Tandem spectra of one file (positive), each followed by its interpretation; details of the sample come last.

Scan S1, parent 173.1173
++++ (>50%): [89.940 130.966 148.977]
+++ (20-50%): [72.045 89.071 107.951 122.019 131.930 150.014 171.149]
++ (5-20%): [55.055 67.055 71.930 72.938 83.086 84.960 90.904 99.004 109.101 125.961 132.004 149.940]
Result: Fragments with one fitting formula: 109.101 C8H13+, 83.086 C6H11+, 67.055 C5H7+, 55.055 C4H7+. Observed at 110 s.

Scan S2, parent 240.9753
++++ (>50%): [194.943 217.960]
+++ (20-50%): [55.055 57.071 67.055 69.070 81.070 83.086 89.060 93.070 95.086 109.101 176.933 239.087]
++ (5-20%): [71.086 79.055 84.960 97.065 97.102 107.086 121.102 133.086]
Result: Not annotated. Observed at 122 s.

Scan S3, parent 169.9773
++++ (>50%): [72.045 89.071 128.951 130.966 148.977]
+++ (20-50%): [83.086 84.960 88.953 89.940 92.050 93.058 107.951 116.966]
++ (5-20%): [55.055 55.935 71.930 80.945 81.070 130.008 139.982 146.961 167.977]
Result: Reads as inorganic or metal-containing ion. Observed at 128 s.

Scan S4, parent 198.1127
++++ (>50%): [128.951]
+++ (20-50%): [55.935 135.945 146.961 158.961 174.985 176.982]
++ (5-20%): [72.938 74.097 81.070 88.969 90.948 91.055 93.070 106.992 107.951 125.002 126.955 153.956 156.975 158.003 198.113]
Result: Tentative composition C10H16NO3+. This scan alone may not settle the call. Much of the strong signal is not assigned to this ion. Observed at 130 s.

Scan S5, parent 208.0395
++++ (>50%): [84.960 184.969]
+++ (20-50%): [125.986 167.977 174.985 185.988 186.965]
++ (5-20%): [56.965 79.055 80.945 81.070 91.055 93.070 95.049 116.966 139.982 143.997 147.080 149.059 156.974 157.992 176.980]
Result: Unknown. Observed at 131 s.

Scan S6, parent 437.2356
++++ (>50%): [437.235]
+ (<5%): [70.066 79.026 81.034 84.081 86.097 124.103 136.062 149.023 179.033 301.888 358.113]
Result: Fragments with one fitting formula: 86.097 C5H12N+, 84.081 C5H10N+, 81.034 C5H5O+, 70.066 C4H8N+. Observed at 132 s.

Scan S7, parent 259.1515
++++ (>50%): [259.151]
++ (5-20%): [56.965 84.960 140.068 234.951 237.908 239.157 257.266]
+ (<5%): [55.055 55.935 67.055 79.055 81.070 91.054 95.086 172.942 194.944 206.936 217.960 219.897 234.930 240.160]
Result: Fragments with one fitting formula: 95.086 C7H11+, 91.054 C7H7+, 81.070 C6H9+, 79.055 C6H7+, 67.055 C5H7+, 55.055 C4H7+. Observed at 134 s.

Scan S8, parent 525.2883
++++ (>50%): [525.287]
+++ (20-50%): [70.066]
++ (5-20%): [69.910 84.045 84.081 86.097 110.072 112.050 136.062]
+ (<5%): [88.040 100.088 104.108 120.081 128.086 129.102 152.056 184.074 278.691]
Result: Fragments with one fitting formula: 120.081 C8H10N+, 112.050 C4H6N3O+, 110.072 C5H8N3+, 104.108 C5H14NO+, 88.040 C3H6NO2+, 86.097 C5H12N+, 84.081 C5H10N+, 84.045 C4H6NO+, 70.066 C4H8N+. Observed at 135 s.

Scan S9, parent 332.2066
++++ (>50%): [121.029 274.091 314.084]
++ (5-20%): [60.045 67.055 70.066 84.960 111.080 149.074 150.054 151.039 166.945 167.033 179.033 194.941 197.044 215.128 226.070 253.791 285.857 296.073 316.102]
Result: Fragments with one fitting formula: 70.066 C4H8N+, 67.055 C5H7+, 60.045 C2H6NO+. Observed at 135 s.

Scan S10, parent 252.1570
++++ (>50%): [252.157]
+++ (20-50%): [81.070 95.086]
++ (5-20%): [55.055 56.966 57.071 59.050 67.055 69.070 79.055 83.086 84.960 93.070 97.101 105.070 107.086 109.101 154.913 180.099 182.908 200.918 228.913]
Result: Tentative composition C12H23NNaO3+. Another ion of the same compound would help confirm this. Observed at 136 s.
Peak assignments: 55.055 = C4H7+ | 57.071 = C4H9+ | 59.050 = C3H7O+ | 67.055 = C5H7+ | 69.070 = C5H9+ | 79.055 = C6H7+ | 81.070 = C6H9+ | 83.086 = C6H11+ | 93.070 = C7H9+ | 95.086 = C7H11+ | 97.101 = C7H13+ | 105.070 = C8H9+ | 107.086 = C8H11+ | 109.101 = C8H13+ | 180.099 = C8H15NNaO2+ (loss of C4H8O) | 252.157 = precursor

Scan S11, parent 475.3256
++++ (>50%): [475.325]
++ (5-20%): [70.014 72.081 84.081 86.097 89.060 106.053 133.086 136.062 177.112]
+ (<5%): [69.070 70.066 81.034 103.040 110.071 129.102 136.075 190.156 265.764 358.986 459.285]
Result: Fragments with one fitting formula: 110.071 C5H8N3+, 103.040 C4H7O3+, 89.060 C4H9O2+, 86.097 C5H12N+, 84.081 C5H10N+, 81.034 C5H5O+, 72.081 C4H10N+, 70.066 C4H8N+, 69.070 C5H9+. Observed at 137 s.

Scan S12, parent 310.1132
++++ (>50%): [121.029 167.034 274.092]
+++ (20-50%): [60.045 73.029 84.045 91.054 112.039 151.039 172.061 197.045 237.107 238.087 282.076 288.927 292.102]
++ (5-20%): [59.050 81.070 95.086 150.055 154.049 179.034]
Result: [M+H]+ of C11H19NO9; a weak lead is N-acetylneuraminate, CC(=O)NC1C(O)CC(O)(C(=O)O)OC1C(O)C(O)CO or something close to it. Observed at 137 s.
Ranked candidates for C11H19NO9 [M+H]+: N-acetylneuraminate, CC(=O)NC1C(O)CC(O)(C(=O)O)OC1C(O)C(O)CO 0.27 | Aceneuramic acid, CC(=O)NC(C(O)CC(=O)C(=O)O)C(O)C(O)C(O)CO 0.14 | CC(=O)NC(C(O)C(O)CO)C1OC(O)(C(=O)O)CC1O 0.07 | CC(=O)NC1C(O)CC(O)(C(=O)O)OC(C(O)CO)C1O 0.06 | CC(=O)NC1C(C(=O)O)OC(C(O)C(O)CO)C(O)C1O 0.05 | none of these 0.41
Peak assignments: 59.050 = C3H7O+ | 60.045 = C2H6NO+ | 73.029 = C3H5O2+ | 81.070 = C6H9+ | 84.045 = C4H6NO+ | 91.054 = C7H7+ | 95.086 = C7H11+ | 112.039 = C5H6NO2+ | 121.029 = C7H5O2+ | 150.055 = C8H8NO2+ | 151.039 = C8H7O3+ | 154.049 = C7H8NO3+ | 167.034 = C8H7O4+ | 172.061 = C7H10NO4+ | 179.034 = C9H7O4+ | 197.045 = C9H9O5+ | 274.092 = C11H16NO7+ (loss of 2 H2O) | 292.102 = C11H18NO8+ (loss of H2O)

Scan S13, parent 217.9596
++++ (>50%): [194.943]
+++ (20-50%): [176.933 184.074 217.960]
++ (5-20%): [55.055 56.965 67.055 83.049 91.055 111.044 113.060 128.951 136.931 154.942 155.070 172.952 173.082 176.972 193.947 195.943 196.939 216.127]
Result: Reads as inorganic or metal-containing ion. This scan alone may not settle the call. Observed at 137 s.

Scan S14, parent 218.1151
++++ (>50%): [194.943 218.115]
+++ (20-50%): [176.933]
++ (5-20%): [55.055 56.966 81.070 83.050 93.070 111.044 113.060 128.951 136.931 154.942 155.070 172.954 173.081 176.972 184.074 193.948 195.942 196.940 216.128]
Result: The ion is C11H17NNaO2+. Another ion of the same compound would help confirm this. Observed at 138 s.

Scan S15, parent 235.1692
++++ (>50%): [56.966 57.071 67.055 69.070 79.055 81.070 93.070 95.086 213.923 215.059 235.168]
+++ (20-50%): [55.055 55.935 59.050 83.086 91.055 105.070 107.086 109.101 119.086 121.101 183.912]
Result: Fragments with one fitting formula: 121.101 C9H13+, 119.086 C9H11+, 109.101 C8H13+, 107.086 C8H11+, 105.070 C8H9+, 95.086 C7H11+, 93.070 C7H9+, 91.055 C7H7+, 83.086 C6H11+, 81.070 C6H9+, 79.055 C6H7+, 69.070 C5H9+, 67.055 C5H7+, 59.050 C3H7O+, 57.071 C4H9+, 55.055 C4H7+. Observed at 139 s.

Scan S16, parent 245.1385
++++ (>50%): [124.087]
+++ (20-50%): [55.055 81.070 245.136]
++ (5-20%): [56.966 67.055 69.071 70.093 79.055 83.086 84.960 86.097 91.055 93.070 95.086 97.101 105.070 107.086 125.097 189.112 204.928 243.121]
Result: Tentative composition C12H21O5+. This scan alone may not settle the call. Observed at 139 s.
Peak assignments: 55.055 = C4H7+ | 67.055 = C5H7+ | 69.071 = C5H9+ | 79.055 = C6H7+ | 81.070 = C6H9+ | 83.086 = C6H11+ | 91.055 = C7H7+ | 93.070 = C7H9+ | 95.086 = C7H11+ | 97.101 = C7H13+ | 105.070 = C8H9+ | 107.086 = C8H11+ | 125.097 = C8H13O+ | 189.112 = C9H17O4+ (loss of C3H4O) | 245.136 = precursor

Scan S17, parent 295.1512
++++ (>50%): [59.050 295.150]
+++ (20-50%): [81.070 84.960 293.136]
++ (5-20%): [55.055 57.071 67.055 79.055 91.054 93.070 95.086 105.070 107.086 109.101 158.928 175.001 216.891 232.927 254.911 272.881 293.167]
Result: Fragments with one fitting formula: 109.101 C8H13+, 107.086 C8H11+, 105.070 C8H9+, 95.086 C7H11+, 93.070 C7H9+, 91.054 C7H7+, 81.070 C6H9+, 79.055 C6H7+, 67.055 C5H7+, 59.050 C3H7O+, 57.071 C4H9+, 55.055 C4H7+. Observed at 140 s.

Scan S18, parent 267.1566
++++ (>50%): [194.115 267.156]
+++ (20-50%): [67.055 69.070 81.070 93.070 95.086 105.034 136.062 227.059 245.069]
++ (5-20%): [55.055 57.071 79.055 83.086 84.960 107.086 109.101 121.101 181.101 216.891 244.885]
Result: Tentative composition C13H24NaO4+. Observed at 140 s.
Ranked candidates for C13H24O4 [M+Na]+: Brassylic acid, O=C(O)CCCCCCCCCCCC(=O)O 0.12 | 7-Megastigmene-3,5,6,9-tetraol, CC(O)C=CC1(O)C(C)(C)CC(O)CC1(C)O 0.03 | none of these 0.85
Peak assignments: 55.055 = C4H7+ | 57.071 = C4H9+ | 67.055 = C5H7+ | 69.070 = C5H9+ | 79.055 = C6H7+ | 81.070 = C6H9+ | 83.086 = C6H11+ | 93.070 = C7H9+ | 95.086 = C7H11+ | 105.034 = C7H5O+ | 107.086 = C8H11+ | 109.101 = C8H13+ | 121.101 = C9H13+ | 267.156 = precursor

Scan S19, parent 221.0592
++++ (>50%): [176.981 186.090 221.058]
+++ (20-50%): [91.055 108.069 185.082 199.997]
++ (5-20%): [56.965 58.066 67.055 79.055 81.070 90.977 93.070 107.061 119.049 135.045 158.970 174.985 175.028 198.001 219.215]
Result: The ion is C10H10ClN4+. This scan alone may not settle the call. Observed at 141 s.

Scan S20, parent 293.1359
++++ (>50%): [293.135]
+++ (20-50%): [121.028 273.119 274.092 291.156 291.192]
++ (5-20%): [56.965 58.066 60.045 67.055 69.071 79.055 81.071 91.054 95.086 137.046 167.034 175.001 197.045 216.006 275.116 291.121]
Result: Tentative composition C14H22NaO5+. Another ion of the same compound would help confirm this. Observed at 143 s.

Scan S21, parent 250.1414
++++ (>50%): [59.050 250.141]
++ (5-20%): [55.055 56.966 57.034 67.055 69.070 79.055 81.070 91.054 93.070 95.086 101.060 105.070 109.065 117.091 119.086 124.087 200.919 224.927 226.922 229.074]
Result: Fragments with one fitting formula: 109.065 C7H9O+, 101.060 C5H9O2+, 95.086 C7H11+, 93.070 C7H9+, 81.070 C6H9+, 79.055 C6H7+, 69.070 C5H9+, 67.055 C5H7+, 59.050 C3H7O+, 57.034 C3H5O+, 55.055 C4H7+. Observed at 143 s.

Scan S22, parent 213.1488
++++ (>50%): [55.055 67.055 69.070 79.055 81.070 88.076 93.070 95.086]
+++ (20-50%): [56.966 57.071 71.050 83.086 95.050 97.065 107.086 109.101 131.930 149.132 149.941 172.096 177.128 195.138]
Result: Neutral losses: H2O to 195.138, 2 H2O to 177.128, CH2O2 + H2O to 149.132. Fragments with one fitting formula: 149.132 C11H17+, 109.101 C8H13+, 107.086 C8H11+, 97.065 C6H9O+, 95.086 C7H11+, 95.050 C6H7O+, 93.070 C7H9+, 83.086 C6H11+, 81.070 C6H9+, 79.055 C6H7+, 71.050 C4H7O+, 69.070 C5H9+, 67.055 C5H7+, 57.071 C4H9+, 55.055 C4H7+. Observed at 143 s.

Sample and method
MS platform: Q Exactive
Run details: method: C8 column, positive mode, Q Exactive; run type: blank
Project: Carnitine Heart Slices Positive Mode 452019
